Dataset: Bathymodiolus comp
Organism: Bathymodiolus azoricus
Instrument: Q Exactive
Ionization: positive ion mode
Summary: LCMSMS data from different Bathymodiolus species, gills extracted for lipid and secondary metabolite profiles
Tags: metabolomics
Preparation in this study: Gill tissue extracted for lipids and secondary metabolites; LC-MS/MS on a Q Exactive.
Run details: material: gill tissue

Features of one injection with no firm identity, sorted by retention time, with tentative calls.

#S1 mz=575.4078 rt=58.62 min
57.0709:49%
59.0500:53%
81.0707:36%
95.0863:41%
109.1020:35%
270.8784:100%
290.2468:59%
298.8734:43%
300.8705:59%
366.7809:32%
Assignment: Ion formula probably C33H60KO5+. Another ion of the same compound would help confirm this.

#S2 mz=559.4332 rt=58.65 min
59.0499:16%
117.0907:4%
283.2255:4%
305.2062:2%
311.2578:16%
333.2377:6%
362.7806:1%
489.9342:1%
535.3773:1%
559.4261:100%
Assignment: Fragments with one fitting formula: 59.0499 C3H7O+.

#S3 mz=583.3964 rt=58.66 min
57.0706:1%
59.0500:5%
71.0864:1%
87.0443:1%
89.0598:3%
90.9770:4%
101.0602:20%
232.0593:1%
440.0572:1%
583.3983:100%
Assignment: Fragments with one fitting formula: 101.0602 C5H9O2+, 89.0598 C4H9O2+, 87.0443 C4H7O2+.

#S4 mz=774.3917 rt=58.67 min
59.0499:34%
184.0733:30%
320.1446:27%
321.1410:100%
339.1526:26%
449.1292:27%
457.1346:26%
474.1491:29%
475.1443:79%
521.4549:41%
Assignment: Not annotated.

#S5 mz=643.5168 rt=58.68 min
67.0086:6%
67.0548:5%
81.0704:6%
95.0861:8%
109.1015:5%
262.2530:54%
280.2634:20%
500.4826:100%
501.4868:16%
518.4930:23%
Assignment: Tentatively CCCCCCCCCC=CCCC=CC(O)C(COP(=O)(O)CCN)NC(=O)CCCCCCCCCCCCCCC or a related isomer (C36H71N2O5P, [M+H]+). Likely class: Sphingolipids. Estimated probability 0.52.
Candidates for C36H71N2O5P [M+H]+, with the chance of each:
  CCCCCCCCCC=CCCC=CC(O)C(COP(=O)(O)CCN)NC(=O)CCCCCCCCCCCCCCC, p=28%
  other, p=72%

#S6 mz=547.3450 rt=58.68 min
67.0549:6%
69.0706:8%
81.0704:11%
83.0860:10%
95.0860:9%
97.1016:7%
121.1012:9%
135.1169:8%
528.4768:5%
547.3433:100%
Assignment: Fragments with one fitting formula: 95.0860 C7H11+, 83.0860 C6H11+, 81.0704 C6H9+. Formula candidates: C32H51O5S+ (score 0.25, explains 66%); C26H52NaO10+ (score 0.20, explains 66%).

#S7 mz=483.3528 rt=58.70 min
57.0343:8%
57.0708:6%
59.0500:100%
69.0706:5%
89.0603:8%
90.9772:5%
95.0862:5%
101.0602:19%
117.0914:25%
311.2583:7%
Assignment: Likely PPG (8), CC(O)COC(C)COC(C)COC(C)COC(C)COC(C)COC(C)COC(C)CO or a close isomer (C24H50O9, [M+H]+). Likely class: Organooxygen compounds. Estimated probability 0.84.
Candidates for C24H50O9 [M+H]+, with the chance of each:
  PPG (8), CC(O)COC(C)COC(C)COC(C)COC(C)COC(C)COC(C)COC(C)CO, p=12%
  CC(O)COC(C)COC(C)COC(C)COCC(C)OCC(C)OCC(C)OCC(C)O, p=8%
  other, p=80%

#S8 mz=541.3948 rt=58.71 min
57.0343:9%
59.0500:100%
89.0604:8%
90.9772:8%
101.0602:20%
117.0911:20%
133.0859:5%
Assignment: Likely PPG (9), CC(O)COC(C)COC(C)COC(C)COC(C)COC(C)COC(C)COC(C)COC(C)CO or a close isomer (C27H56O10, [M+H]+). Estimated probability 0.80.
Candidates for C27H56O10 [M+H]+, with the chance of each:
  PPG (9), CC(O)COC(C)COC(C)COC(C)COC(C)COC(C)COC(C)COC(C)COC(C)CO, p=36%
  other, p=64%

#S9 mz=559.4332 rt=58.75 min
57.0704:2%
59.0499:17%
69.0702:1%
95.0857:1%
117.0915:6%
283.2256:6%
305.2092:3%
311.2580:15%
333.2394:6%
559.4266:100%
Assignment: Fragments with one fitting formula: 117.0915 C6H13O2+, 59.0499 C3H7O+, 57.0704 C4H9+. Formula candidates: C33H60NaO5+ (score 0.23, explains 82%).

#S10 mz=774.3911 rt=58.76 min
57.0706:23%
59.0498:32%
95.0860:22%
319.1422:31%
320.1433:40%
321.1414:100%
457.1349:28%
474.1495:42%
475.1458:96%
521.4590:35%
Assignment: Fragments with one fitting formula: 95.0860 C7H11+, 59.0498 C3H7O+, 57.0706 C4H9+.

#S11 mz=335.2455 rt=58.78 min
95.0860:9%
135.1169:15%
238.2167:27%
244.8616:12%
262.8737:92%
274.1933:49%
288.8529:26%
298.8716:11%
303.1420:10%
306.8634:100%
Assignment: Fragments with one fitting formula: 135.1169 C10H15+, 95.0860 C7H11+.

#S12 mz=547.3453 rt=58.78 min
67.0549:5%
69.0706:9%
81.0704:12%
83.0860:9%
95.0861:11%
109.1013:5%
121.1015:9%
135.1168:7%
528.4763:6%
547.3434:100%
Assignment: Fragments with one fitting formula: 95.0861 C7H11+, 83.0860 C6H11+, 81.0704 C6H9+. Formula candidates: C26H52NaO10+ (score 0.09, explains 74%).

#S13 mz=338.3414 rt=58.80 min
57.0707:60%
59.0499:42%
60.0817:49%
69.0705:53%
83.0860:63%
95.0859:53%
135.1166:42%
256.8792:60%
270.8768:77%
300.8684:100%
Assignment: The ion is C22H44NO+. Estimated probability 0.99.

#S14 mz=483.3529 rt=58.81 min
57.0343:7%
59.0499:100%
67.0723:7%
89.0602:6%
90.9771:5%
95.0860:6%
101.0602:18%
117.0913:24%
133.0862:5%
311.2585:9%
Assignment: Likely PPG (8), CC(O)COC(C)COC(C)COC(C)COC(C)COC(C)COC(C)COC(C)CO or a close isomer (C24H50O9, [M+H]+). Likely class: Organooxygen compounds. Estimated probability 0.80.
Candidates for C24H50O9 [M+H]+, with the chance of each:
  PPG (8), CC(O)COC(C)COC(C)COC(C)COC(C)COC(C)COC(C)COC(C)CO, p=21%
  CC(O)COC(C)COC(C)COC(C)COCC(C)OCC(C)OCC(C)OCC(C)O, p=13%
  other, p=66%

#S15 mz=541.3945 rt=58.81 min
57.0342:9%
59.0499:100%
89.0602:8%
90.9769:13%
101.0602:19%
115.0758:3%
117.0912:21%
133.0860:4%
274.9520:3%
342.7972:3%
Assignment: Likely PPG (9), CC(O)COC(C)COC(C)COC(C)COC(C)COC(C)COC(C)COC(C)COC(C)CO or a close isomer (C27H56O10, [M+H]+). Estimated probability 0.80.
Candidates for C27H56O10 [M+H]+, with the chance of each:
  PPG (9), CC(O)COC(C)COC(C)COC(C)COC(C)COC(C)COC(C)COC(C)COC(C)CO, p=36%
  other, p=64%
